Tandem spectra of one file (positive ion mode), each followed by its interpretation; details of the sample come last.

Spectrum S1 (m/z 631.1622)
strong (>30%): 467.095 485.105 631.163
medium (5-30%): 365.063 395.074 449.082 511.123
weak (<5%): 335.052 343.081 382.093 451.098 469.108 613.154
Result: Tentatively COc1cc(-c2cc(=O)c3c(O)c(C4OC(CO)C(O)C(O)C4OC4OC(C)C(O)C(O)C4O)c(O)cc3o2)ccc1O or a related isomer (C28H32O15, [M+Na]+). Retention 266 s.
Assigned peaks: 365.063 C18H14NaO7+; 449.082 C22H18NaO9+; 467.095 C22H20NaO10+; 485.105 C22H22NaO11+; 613.154 C28H30NaO14+ (loss of H2O); 631.163 C28H32NaO15+ precursor
Chance of each structure for C28H32O15 [M+Na]+: COc1cc(-c2cc(=O)c3c(O)c(C4OC(CO)C(O)C(O)C4OC4OC(C)C(O)C(O)C4O)c(O)cc3o2)ccc1O (0.10); something else (0.90)

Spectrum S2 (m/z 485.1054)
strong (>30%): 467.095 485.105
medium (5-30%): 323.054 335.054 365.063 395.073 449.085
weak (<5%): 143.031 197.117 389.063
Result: [M+Na]+ of C22H22O11; probably Isoscoparin, COc1cc(-c2cc(=O)c3c(O)c(C4OC(CO)C(O)C(O)C4O)c(O)cc3o2)ccc1O or a near isomer. Retention 275 s.
Assigned peaks: 197.117 C11H17O3+; 365.063 C18H14NaO7+; 395.073 C19H16NaO8+ (loss of C3H6O3); 467.095 C22H20NaO10+ (loss of H2O); 485.105 C22H22NaO11+ precursor
Chance of each structure for C22H22O11 [M+Na]+: Isoscoparin, COc1cc(-c2cc(=O)c3c(O)c(C4OC(CO)C(O)C(O)C4O)c(O)cc3o2)ccc1O (0.09); Swertiajaponin, COc1cc2oc(-c3ccc(O)c(O)c3)cc(=O)c2c(O)c1C1OC(CO)C(O)C(O)C1O (0.04); something else (0.87)

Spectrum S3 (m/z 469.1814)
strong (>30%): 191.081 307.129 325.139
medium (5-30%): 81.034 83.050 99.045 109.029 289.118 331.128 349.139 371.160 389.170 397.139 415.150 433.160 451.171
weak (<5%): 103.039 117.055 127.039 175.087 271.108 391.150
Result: Best ion formula, uncertain: C21H29N2O10+. Retention 266 s.
Assigned peaks: 81.034 C5H5O+; 83.050 C5H7O+; 99.045 C5H7O2+; 109.029 C6H5O2+; 127.039 C6H7O3+; 191.081 C10H11N2O2+; 271.108 C15H15N2O3+; 289.118 C15H17N2O4+; 307.129 C15H19N2O5+; 325.139 C15H21N2O6+; 331.128 C17H19N2O5+; 349.139 C17H21N2O6+; 371.160 C20H23N2O5+ (loss of CH6O5); 389.170 C20H25N2O6+ (loss of CH4O4); 397.139 C21H21N2O6+ (loss of H8O4); 415.150 C21H23N2O7+ (loss of 3 H2O); 433.160 C21H25N2O8+ (loss of 2 H2O); 451.171 C21H27N2O9+ (loss of H2O)

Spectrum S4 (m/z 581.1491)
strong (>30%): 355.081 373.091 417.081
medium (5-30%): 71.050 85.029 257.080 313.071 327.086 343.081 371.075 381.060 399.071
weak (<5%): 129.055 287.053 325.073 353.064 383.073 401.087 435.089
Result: Best ion formula, uncertain: C26H29O15+. Retention 273 s.
Assigned peaks: 71.050 C4H7O+; 85.029 C4H5O2+; 129.055 C6H9O3+; 257.080 C15H13O4+; 313.071 C17H13O6+; 327.086 C18H15O6+; 343.081 C18H15O7+; 355.081 C19H15O7+; 371.075 C19H15O8+; 373.091 C19H17O8+; 399.071 C20H15O9+; 417.081 C20H17O10+

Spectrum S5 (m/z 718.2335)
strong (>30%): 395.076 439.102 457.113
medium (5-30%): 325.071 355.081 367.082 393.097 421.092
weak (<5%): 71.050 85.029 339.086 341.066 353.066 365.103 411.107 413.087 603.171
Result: Best ion formula, uncertain: C32H41NNaO16+. Another ion of the same compound would help confirm this. Retention 271 s.
Assigned peaks: 325.071 C18H13O6+; 367.082 C20H15O7+; 393.097 C22H17O7+; 421.092 C21H18NaO8+

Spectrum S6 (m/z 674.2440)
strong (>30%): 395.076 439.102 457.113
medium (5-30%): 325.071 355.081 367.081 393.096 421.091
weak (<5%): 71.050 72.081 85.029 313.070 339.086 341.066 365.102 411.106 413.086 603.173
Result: Best ion formula, uncertain: C33H40NO14+. This scan alone may not settle the call. Retention 268 s.
Assigned peaks: 325.071 C18H13O6+; 355.081 C19H15O7+; 367.081 C20H15O7+; 393.096 C22H17O7+; 395.076 C21H15O8+; 421.091 C23H17O8+; 439.102 C23H19O9+; 457.113 C23H21O10+

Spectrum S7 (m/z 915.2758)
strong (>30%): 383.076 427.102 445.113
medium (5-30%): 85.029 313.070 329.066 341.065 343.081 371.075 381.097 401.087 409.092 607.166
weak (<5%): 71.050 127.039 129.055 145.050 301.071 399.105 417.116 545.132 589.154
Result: Ion C40H51O24+, likely [M+H]+ of C40H50O24; structure open. Retention 270 s.
Assigned peaks: 71.050 C4H7O+; 85.029 C4H5O2+; 129.055 C6H9O3+; 145.050 C6H9O4+; 313.070 C17H13O6+; 329.066 C17H13O7+; 341.065 C18H13O7+; 343.081 C18H15O7+; 371.075 C19H15O8+; 381.097 C21H17O7+; 383.076 C20H15O8+; 401.087 C20H17O9+; 409.092 C22H17O8+; 427.102 C22H19O9+; 445.113 C22H21O10+; 607.166 C28H31O15+

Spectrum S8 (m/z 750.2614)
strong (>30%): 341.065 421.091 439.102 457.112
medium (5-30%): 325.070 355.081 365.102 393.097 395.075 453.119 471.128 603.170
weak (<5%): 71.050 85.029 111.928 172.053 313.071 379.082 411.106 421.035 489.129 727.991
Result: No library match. Tentative formulas, best first: C35H44NO17+, score 0.72. Top candidate: [M+NH4]+ of C35H40O17. Under C35H44NO17+: fragment formulas: 603.170 C29H31O14+, 471.128 C24H23O10+, 457.112 C23H21O10+, 453.119 C24H21O9+, 439.102 C23H19O9+, 421.091 C23H17O8+, 395.075 C21H15O8+, 393.097 C22H17O7+, 365.102 C21H17O6+, 355.081 C19H15O7+, 341.065 C18H13O7+, 325.070 C18H13O6+, 313.071 C17H13O6+. Retention 273 s.

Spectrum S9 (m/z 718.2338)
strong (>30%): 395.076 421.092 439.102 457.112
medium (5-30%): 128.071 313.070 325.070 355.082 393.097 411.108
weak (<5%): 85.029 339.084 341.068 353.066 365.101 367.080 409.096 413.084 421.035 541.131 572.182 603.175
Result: Best ion formula, uncertain: C32H41NNaO16+. Another ion of the same compound would help confirm this. Retention 274 s.
Assigned peaks: 128.071 C6H10NO2+; 355.082 C19H15O7+; 393.097 C22H17O7+; 411.108 C22H19O8+; 421.092 C21H18NaO8+; 603.175 C29H31O14+

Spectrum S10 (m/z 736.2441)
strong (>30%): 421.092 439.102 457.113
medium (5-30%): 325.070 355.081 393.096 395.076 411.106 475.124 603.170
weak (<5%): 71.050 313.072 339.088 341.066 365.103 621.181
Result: Best ion formula, uncertain: C34H42NO17+. Retention 271 s.
Assigned peaks: 313.072 C17H13O6+; 325.070 C18H13O6+; 341.066 C18H13O7+; 355.081 C19H15O7+; 393.096 C22H17O7+; 395.076 C21H15O8+; 411.106 C22H19O8+; 421.092 C23H17O8+; 439.102 C23H19O9+; 457.113 C23H21O10+; 475.124 C23H23O11+; 603.170 C29H31O14+

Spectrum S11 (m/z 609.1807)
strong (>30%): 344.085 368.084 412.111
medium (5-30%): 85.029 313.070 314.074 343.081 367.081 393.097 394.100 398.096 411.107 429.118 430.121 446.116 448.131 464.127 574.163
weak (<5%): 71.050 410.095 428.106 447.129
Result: The ion is C28H33O15+. Some main peaks are unassigned, so the spectrum may be mixed. Retention 270 s.

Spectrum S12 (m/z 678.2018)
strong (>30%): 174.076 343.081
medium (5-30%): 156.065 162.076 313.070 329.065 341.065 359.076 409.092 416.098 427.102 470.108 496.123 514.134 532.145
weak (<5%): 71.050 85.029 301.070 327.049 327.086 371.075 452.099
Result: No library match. Tentative formulas, best first: C31H36NO16+, score 0.79. Top candidate: [M+NH4]+ of C31H32O16. Under C31H36NO16+: main product ions: 532.145 C25H26NO12+, 514.134 C25H24NO11+, 496.123 C25H22NO10+, 470.108 C23H20NO10+, 427.102 C22H19O9+, 416.098 C20H18NO9+, 409.092 C22H17O8+, 359.076 C18H15O8+, 343.081 C18H15O7+, 341.065 C18H13O7+, 329.065 C17H13O7+, 327.049 C17H11O7+, 313.070 C17H13O6+, 174.076 C7H12NO4+, 162.076 C6H12NO4+, 156.065 C7H10NO3+, 85.029 C4H5O2+. Losses from the precursor: C6H10O4 to 532.145. Retention 269 s.

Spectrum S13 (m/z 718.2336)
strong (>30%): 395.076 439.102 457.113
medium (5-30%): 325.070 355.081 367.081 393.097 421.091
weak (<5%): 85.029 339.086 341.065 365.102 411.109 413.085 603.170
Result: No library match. Tentative formulas, best first: C34H40NO16+, score 0.75. Top candidate: [M+NH4]+ of C34H36O16. Under C34H40NO16+: fragments: 457.113 C23H21O10+, 439.102 C23H19O9+, 421.091 C23H17O8+, 395.076 C21H15O8+, 393.097 C22H17O7+, 367.081 C20H15O7+, 355.081 C19H15O7+, 325.070 C18H13O6+. Retention 270 s.

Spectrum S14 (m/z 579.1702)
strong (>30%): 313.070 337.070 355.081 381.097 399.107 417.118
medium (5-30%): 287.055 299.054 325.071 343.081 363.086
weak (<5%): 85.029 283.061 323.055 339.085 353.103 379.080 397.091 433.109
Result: Tentatively Farobin a, CC1OC(c2c(OC3OC(CO)C(O)C(O)C3O)cc3oc(-c4ccc(O)c(O)c4)cc(=O)c3c2O)CC(O)C1O or a related isomer (C27H30O14, [M+H]+). Class: Flavonoids. Retention 266 s.
Assigned peaks: 283.061 C16H11O5+; 287.055 C15H11O6+; 299.054 C16H11O6+; 313.070 C17H13O6+; 325.071 C18H13O6+; 337.070 C19H13O6+; 343.081 C18H15O7+; 355.081 C19H15O7+; 381.097 C21H17O7+; 399.107 C21H19O8+; 417.118 C21H21O9+

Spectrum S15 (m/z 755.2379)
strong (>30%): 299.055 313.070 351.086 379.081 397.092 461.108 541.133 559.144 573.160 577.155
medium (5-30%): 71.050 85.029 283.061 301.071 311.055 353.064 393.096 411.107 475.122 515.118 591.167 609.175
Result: Tentatively COc1cc2oc(-c3ccc(OC4OC(CO)C(O)C(O)C4O)cc3)cc(=O)c2c(O)c1C1OC(CO)C(O)C(O)C1OC1OC(C)C(O)C(O)C1O or a related isomer (C34H42O19, [M+H]+). Retention 266 s.
Assigned peaks: 71.050 C4H7O+; 85.029 C4H5O2+; 283.061 C16H11O5+; 299.055 C16H11O6+; 301.071 C16H13O6+; 311.055 C17H11O6+; 313.070 C17H13O6+; 351.086 C20H15O6+; 353.064 C19H13O7+; 379.081 C21H15O7+; 393.096 C22H17O7+; 397.092 C21H17O8+; 411.107 C22H19O8+; 461.108 C22H21O11+; 475.122 C23H23O11+; 515.118 C25H23O12+; 559.144 C27H27O13+; 573.160 C28H29O13+; 577.155 C27H29O14+

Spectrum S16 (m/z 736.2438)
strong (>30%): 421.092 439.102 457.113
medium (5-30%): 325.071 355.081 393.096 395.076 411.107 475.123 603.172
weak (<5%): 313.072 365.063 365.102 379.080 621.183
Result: Best ion formula, uncertain: C34H42NO17+. Retention 270 s.
Assigned peaks: 325.071 C18H13O6+; 355.081 C19H15O7+; 365.102 C21H17O6+; 393.096 C22H17O7+; 395.076 C21H15O8+; 411.107 C22H19O8+; 421.092 C23H17O8+; 439.102 C23H19O9+; 457.113 C23H21O10+; 475.123 C23H23O11+; 603.172 C29H31O14+

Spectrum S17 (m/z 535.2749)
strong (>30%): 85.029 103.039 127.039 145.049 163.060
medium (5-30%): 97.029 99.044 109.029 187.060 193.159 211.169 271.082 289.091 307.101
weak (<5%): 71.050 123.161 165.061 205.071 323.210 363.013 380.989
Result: Ion C25H43O12+, likely [M+H]+ of C25H42O12; structure open. Retention 269 s.
Assigned peaks: 71.050 C4H7O+; 85.029 C4H5O2+; 97.029 C5H5O2+; 99.044 C5H7O2+; 103.039 C4H7O3+; 109.029 C6H5O2+; 127.039 C6H7O3+; 145.049 C6H9O4+; 163.060 C6H11O5+; 187.060 C8H11O5+; 193.159 C13H21O+; 205.071 C8H13O6+; 211.169 C13H23O2+; 271.082 C12H15O7+; 289.091 C12H17O8+; 307.101 C12H19O9+

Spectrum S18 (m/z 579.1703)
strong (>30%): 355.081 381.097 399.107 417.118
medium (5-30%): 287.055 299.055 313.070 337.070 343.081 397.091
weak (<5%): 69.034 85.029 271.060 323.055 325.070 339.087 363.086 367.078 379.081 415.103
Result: Tentatively Farobin a, CC1OC(c2c(OC3OC(CO)C(O)C(O)C3O)cc3oc(-c4ccc(O)c(O)c4)cc(=O)c3c2O)CC(O)C1O or a related isomer (C27H30O14, [M+H]+). Class: Flavonoids. Retention 267 s.
Assigned peaks: 287.055 C15H11O6+; 299.055 C16H11O6+; 313.070 C17H13O6+; 325.070 C18H13O6+; 337.070 C19H13O6+; 343.081 C18H15O7+; 355.081 C19H15O7+; 381.097 C21H17O7+; 397.091 C21H17O8+; 399.107 C21H19O8+; 417.118 C21H21O9+

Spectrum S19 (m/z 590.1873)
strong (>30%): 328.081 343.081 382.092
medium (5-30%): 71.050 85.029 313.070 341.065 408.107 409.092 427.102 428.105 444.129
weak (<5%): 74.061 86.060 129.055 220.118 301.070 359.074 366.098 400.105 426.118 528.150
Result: Best ion formula, uncertain: C28H32NO13+. Retention 265 s.
Assigned peaks: 71.050 C4H7O+; 85.029 C4H5O2+; 86.060 C4H8NO+; 129.055 C6H9O3+; 313.070 C17H13O6+; 328.081 C17H14NO6+; 341.065 C18H13O7+; 343.081 C18H15O7+; 382.092 C20H16NO7+; 408.107 C22H18NO7+; 409.092 C22H17O8+; 427.102 C22H19O9+; 444.129 C22H22NO9+; 528.150 C26H26NO11+ (loss of C2H6O2)

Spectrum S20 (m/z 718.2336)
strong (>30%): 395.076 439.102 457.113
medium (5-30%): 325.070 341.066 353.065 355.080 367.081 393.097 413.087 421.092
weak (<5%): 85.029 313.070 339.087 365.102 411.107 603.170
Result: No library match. Tentative formulas, best first: C34H40NO16+, score 0.72. Top candidate: [M+NH4]+ of C34H36O16. Under C34H40NO16+: fragments: 457.113 C23H21O10+, 439.102 C23H19O9+, 421.092 C23H17O8+, 413.087 C21H17O9+, 411.107 C22H19O8+, 395.076 C21H15O8+, 393.097 C22H17O7+, 367.081 C20H15O7+, 365.102 C21H17O6+, 355.080 C19H15O7+, 353.065 C19H13O7+, 341.066 C18H13O7+, 325.070 C18H13O6+. Retention 273 s.

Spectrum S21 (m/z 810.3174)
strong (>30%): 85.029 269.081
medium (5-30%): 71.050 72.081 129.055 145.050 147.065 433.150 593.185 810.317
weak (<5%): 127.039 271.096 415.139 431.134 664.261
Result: Best ion formula, uncertain: C38H52NO18+. This scan alone may not settle the call. Retention 269 s.
Assigned peaks: 71.050 C4H7O+; 85.029 C4H5O2+; 129.055 C6H9O3+; 145.050 C6H9O4+; 147.065 C6H11O4+; 269.081 C16H13O4+; 271.096 C16H15O4+; 433.150 C22H25O9+; 593.185 C28H33O14+; 810.317 C38H52NO18+ precursor

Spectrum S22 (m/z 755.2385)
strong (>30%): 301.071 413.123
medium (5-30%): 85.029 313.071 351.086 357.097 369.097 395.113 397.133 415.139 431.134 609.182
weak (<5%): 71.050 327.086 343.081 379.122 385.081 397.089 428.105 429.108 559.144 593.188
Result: Tentatively COc1ccc(-c2cc(=O)c3c(O)cc(OC4OC(COC5OC(C)C(O)C(O)C5O)C(O)C(O)C4OC4OC(C)C(O)C(O)C4O)cc3o2)cc1O or a related isomer (C34H42O19, [M+H]+). Retention 274 s.
Assigned peaks: 71.050 C4H7O+; 85.029 C4H5O2+; 301.071 C16H13O6+; 313.071 C17H13O6+; 351.086 C20H15O6+; 357.097 C19H17O7+; 369.097 C20H17O7+; 395.113 C22H19O7+; 397.133 C15H25O12+; 413.123 C22H21O8+; 415.139 C22H23O8+; 431.134 C22H23O9+; 609.182 C28H33O15+

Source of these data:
Sample origin: Senna hebecarpa
Instrument: Orbitrap Fusion
Run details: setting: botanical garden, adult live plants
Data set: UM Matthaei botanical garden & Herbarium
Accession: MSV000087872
